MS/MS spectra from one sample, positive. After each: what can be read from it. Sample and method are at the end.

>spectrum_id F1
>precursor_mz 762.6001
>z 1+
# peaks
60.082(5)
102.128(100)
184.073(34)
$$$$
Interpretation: Likely formula C42H84NO8P ([M+H]+, ion C42H85NO8P+). Likely class: Glycerophospholipids. Confidence 0.76. RT = 10.3 min CE 30.
Annotated peaks: 60.082 = C3H10N+ | 102.128 = C6H16N+ | 184.073 = C5H15NO4P+

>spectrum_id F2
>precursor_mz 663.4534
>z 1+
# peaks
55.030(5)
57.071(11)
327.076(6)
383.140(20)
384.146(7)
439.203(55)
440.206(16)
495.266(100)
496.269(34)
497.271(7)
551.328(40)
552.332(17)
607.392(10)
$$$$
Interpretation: Likely Tris(2,4-di-tert-butylphenyl)phosphate, CC(C)(C)c1ccc(OP(=O)(Oc2ccc(C(C)(C)C)cc2C(C)(C)C)Oc2ccc(C(C)(C)C)cc2C(C)(C)C)c(C(C)(C)C)c1 (C42H63O4P, [M+H]+). RT = 10.4 min CE 30.

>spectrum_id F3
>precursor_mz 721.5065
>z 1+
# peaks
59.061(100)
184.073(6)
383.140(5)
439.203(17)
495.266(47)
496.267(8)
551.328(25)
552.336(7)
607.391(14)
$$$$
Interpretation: Tentative composition C44H70N2O4P+. This ion alone may not settle the call. RT = 10.4 min CE 30.

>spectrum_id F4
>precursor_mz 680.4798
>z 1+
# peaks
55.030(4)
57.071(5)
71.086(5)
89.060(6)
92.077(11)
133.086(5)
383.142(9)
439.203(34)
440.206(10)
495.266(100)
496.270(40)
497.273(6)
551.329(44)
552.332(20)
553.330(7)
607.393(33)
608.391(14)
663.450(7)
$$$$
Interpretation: Tentative composition C42H67NO4P+. RT = 10.4 min CE 30.

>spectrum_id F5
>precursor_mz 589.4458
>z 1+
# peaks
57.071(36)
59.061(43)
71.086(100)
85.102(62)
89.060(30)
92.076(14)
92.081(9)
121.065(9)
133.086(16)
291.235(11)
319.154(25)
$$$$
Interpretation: Likely formula C36H60O6 ([M+H]+, ion C36H61O6+). Likely class: Benzene and substituted derivatives. Confidence 0.70. RT = 10.4 min CE 30.
Annotated peaks: 57.071 = C4H9+ | 71.086 = C5H11+ | 85.102 = C6H13+ | 121.065 = C8H9O+
Structure candidates for C36H60O6 [M+H]+, most likely first: tris(7-methyloctyl) benzene-1,2,4-tricarboxylate, CC(C)CCCCCCOC(=O)c1ccc(C(=O)OCCCCCCC(C)C)c(C(=O)OCCCCCCC(C)C)c1: 0.18 | trinonyl benzene-1,2,4-tricarboxylate, CCCCCCCCCOC(=O)c1ccc(C(=O)OCCCCCCCCC)c(C(=O)OCCCCCCCCC)c1: 0.06 | none of these: 0.76

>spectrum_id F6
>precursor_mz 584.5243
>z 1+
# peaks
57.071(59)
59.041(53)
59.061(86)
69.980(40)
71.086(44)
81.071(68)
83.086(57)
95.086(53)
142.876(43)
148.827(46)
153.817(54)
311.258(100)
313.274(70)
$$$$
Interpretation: Tentative composition C35H70NO5+. RT = 10.4 min CE 30.

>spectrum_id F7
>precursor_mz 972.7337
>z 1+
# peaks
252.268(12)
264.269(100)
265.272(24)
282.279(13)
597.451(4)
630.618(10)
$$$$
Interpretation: The ion is C54H102NO13+. A better scan would help confirm this. RT = 10.4 min CE 30.

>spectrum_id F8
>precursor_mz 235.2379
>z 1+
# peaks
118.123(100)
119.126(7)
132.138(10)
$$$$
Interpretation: Tentative composition C12H31N2O2+. This spectrum alone may not be enough to confirm it. Confidence 0.67. RT = 10.4 min CE 30.
Annotated peaks: 118.123 = C6H16NO+ loss of C6H15NO | 132.138 = C7H18NO+ loss of C5H13NO

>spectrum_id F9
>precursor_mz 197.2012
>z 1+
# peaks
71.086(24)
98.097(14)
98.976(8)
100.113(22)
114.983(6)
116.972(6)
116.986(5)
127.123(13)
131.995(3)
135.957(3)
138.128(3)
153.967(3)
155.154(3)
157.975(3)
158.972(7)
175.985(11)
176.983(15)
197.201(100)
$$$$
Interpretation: Tentative composition C12H25N2+. This spectrum alone may not be enough to confirm it. Confidence 0.62. RT = 10.4 min CE 30.
Annotated peaks: 71.086 = C5H11+ loss of C7H14N2 | 98.097 = C6H12N+ loss of C6H13N | 100.113 = C6H14N+ loss of C6H11N | 127.123 = C7H15N2+ loss of C5H10 | 138.128 = C9H16N+ loss of C3H9N | 155.154 = C9H19N2+ loss of C3H6 | 197.201 = precursor

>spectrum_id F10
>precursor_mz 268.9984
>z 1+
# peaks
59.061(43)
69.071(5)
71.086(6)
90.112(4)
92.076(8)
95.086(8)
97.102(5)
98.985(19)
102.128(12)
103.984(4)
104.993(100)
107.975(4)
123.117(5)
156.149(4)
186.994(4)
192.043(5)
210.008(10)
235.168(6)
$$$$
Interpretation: Reads as salt cluster ion (C6H9O6Na4+). Confidence 0.97. RT = 10.4 min CE 30.

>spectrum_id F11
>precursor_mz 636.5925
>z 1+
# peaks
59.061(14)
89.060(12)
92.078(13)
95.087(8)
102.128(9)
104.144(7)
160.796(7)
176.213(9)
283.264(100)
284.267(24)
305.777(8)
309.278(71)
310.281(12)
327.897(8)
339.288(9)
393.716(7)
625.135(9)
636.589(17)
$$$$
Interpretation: Tentative composition C40H78NO4+. A better scan would help confirm this. RT = 10.4 min CE 30.

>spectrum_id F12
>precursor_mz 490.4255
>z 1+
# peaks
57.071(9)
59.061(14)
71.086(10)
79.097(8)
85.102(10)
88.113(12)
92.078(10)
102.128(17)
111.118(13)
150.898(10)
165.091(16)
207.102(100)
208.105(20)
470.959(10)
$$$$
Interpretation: Tentatively alpha-TOCHOPHERYL ACETATE, CC(=O)Oc1c(C)c(C)c2c(c1C)CCC(C)(CCCC(C)CCCC(C)CCCC(C)C)O2 or a related isomer (C31H52O3, [M+NH4]+). Likely class: Prenol lipids. A better scan would help confirm this. Confidence 0.55. RT = 10.4 min CE 30.
Annotated peaks: 57.071 = C4H9+ | 71.086 = C5H11+ | 85.102 = C6H13+ | 111.118 = C8H15+ | 165.091 = C10H13O2+ | 207.102 = C12H15O3+
Structure candidates for C31H52O3 [M+NH4]+, most likely first: alpha-TOCHOPHERYL ACETATE, CC(=O)Oc1c(C)c(C)c2c(c1C)CCC(C)(CCCC(C)CCCC(C)CCCC(C)C)O2: 0.35 | CC(=O)Oc1c(C)c(C)c2c(c1C)CCC(C)(CCCCC(C)CCCC(C)CCC(C)C)O2: 0.05 | none of these: 0.60

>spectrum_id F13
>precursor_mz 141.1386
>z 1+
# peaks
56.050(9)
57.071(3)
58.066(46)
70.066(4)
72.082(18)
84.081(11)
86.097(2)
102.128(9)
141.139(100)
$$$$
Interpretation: Likely formula C8H16N2 ([M+H]+, ion C8H17N2+). Confidence 0.72. RT = 10.4 min CE 30.
Annotated peaks: 56.050 = C3H6N+ loss of C5H11N | 57.071 = C4H9+ loss of C4H8N2 | 58.066 = C3H8N+ loss of C5H9N | 70.066 = C4H8N+ loss of C4H9N | 72.082 = C4H10N+ loss of C4H7N | 84.081 = C5H10N+ loss of C3H7N | 86.097 = C5H12N+ loss of C3H5N | 102.128 = C6H16N+ loss of C2HN | 141.139 = precursor

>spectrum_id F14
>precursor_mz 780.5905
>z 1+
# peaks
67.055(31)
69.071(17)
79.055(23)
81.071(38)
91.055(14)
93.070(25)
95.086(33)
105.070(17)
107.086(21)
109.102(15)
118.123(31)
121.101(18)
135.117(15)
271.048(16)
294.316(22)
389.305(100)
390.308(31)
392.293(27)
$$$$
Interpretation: The ion is C45H83NO7P+. Likely class: Glycerophospholipids. Confidence 0.96. RT = 10.4 min CE 30.
Annotated peaks: 67.055 = C5H7+ | 69.071 = C5H9+ | 79.055 = C6H7+ | 81.071 = C6H9+ | 91.055 = C7H7+ | 93.070 = C7H9+ | 95.086 = C7H11+ | 105.070 = C8H9+ | 107.086 = C8H11+ | 109.102 = C8H13+ | 118.123 = C6H16NO+ | 121.101 = C9H13+ | 135.117 = C10H15+ | 392.293 = C20H43NO4P+

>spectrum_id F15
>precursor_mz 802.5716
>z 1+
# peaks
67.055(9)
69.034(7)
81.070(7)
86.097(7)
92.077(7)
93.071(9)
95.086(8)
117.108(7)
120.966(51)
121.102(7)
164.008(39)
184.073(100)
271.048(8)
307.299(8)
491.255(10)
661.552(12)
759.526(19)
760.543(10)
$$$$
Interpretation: Tentative composition C45H82NNaO7P+. Likely class: Glycerophospholipids. Confidence 0.77. RT = 10.4 min CE 30.
Annotated peaks: 67.055 = C5H7+ | 69.034 = C4H5O+ | 81.070 = C6H9+ | 86.097 = C5H12N+ | 93.071 = C7H9+ | 95.086 = C7H11+ | 121.102 = C9H13+ | 164.008 = C2H8NNaO4P+ | 307.299 = C19H40NaO+ | 491.255 = C25H41NaO6P+

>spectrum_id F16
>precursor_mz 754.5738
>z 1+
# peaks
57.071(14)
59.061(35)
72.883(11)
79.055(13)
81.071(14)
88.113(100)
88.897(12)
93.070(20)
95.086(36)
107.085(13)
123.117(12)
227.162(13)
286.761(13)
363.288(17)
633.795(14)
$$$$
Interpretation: Tentative composition C43H81NO7P+. Likely class: Glycerophospholipids. Confidence 0.81. RT = 10.4 min CE 30.
Annotated peaks: 57.071 = C4H9+ | 79.055 = C6H7+ | 81.071 = C6H9+ | 88.113 = C5H14N+ | 93.070 = C7H9+ | 95.086 = C7H11+ | 107.085 = C8H11+ | 123.117 = C9H15+

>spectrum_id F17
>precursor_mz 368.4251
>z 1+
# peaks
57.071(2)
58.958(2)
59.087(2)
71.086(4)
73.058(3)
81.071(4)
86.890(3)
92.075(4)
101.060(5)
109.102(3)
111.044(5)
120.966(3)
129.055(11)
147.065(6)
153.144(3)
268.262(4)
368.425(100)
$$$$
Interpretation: Small ions: 111.044 C6H7O2+, 109.102 C8H13+, 101.060 C5H9O2+, 81.071 C6H9+, 71.086 C5H11+, 57.071 C4H9+. RT = 10.5 min CE 30.

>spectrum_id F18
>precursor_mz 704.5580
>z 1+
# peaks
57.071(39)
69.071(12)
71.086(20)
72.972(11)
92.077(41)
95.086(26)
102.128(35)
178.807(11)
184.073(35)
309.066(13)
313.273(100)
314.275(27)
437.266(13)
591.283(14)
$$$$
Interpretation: Tentative composition C39H79NO7P+. RT = 10.5 min CE 30.

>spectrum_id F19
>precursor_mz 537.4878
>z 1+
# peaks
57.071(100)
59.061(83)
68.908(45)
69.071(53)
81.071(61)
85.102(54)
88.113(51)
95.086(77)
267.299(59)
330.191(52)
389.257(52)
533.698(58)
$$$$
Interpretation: Tentative composition C34H65O4+. Much of the strong signal is not assigned to this ion. RT = 10.5 min CE 30.

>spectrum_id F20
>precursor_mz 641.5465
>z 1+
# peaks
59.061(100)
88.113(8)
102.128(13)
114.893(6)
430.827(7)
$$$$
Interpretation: Tentative composition C37H73N2O6+. This ion alone may not settle the call. Confidence 0.61. RT = 10.5 min CE 30.
Annotated peaks: 59.061 = C2H7N2+ | 88.113 = C5H14N+ | 102.128 = C6H16N+

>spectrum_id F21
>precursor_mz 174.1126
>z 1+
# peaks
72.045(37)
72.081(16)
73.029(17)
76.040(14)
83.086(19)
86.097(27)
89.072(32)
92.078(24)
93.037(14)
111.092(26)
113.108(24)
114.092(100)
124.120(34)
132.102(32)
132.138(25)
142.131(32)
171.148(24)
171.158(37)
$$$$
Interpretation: Likely formula C8H15NO3 ([M+H]+, ion C8H16NO3+). Confidence 0.79. RT = 10.5 min CE 30.
Annotated peaks: 72.045 = C3H6NO+ loss of C5H10O2 | 72.081 = C4H10N+ loss of C4H6O3 | 73.029 = C3H5O2+ loss of C5H11NO | 76.040 = C2H6NO2+ loss of C6H10O | 83.086 = C6H11+ loss of C2H5NO3 | 86.097 = C5H12N+ loss of C3H4O3 | 114.092 = C6H12NO+ loss of C2H4O2 | 132.102 = C6H14NO2+ loss of C2H2O

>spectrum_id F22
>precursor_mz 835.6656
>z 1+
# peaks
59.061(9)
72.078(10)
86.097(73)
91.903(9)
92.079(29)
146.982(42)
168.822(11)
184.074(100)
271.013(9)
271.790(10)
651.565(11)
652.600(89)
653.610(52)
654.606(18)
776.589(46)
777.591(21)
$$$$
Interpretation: The ion is C47H93N2NaO6P+. RT = 10.5 min CE 30.

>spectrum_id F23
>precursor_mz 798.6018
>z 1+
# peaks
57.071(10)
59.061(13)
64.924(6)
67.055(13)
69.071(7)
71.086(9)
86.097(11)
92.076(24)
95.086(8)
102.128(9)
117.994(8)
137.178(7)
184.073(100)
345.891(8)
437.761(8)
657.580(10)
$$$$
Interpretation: Tentative composition C45H85NO8P+. Likely class: Glycerophospholipids. Confidence 0.85. RT = 10.5 min CE 30.
Annotated peaks: 57.071 = C4H9+ | 67.055 = C5H7+ | 69.071 = C5H9+ | 71.086 = C5H11+ | 86.097 = C5H12N+ | 95.086 = C7H11+ | 102.128 = C6H16N+ | 184.073 = C5H15NO4P+

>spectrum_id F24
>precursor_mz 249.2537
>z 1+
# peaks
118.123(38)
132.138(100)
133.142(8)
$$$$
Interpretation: Small ions: 132.138 C7H18NO+, 118.123 C6H16NO+. RT = 10.5 min CE 30.

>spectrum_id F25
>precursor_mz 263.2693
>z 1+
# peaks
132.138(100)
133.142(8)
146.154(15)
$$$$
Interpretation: Likely formula C7H17NO ([2M+H]+, ion C14H35N2O2+). Likely class: Organonitrogen compounds. This ion alone may not settle the call. Confidence 0.73. RT = 10.5 min CE 30.
Annotated peaks: 132.138 = C7H18NO+ loss of C7H17NO | 146.154 = C8H20NO+ loss of C6H15NO

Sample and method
Source: Homo sapiens
Mass spectrometer: Thermo Q Exactive Orbitrap
Strain: mobilized peripheral blood CD34+ cells
Material: cultured cells
Sample: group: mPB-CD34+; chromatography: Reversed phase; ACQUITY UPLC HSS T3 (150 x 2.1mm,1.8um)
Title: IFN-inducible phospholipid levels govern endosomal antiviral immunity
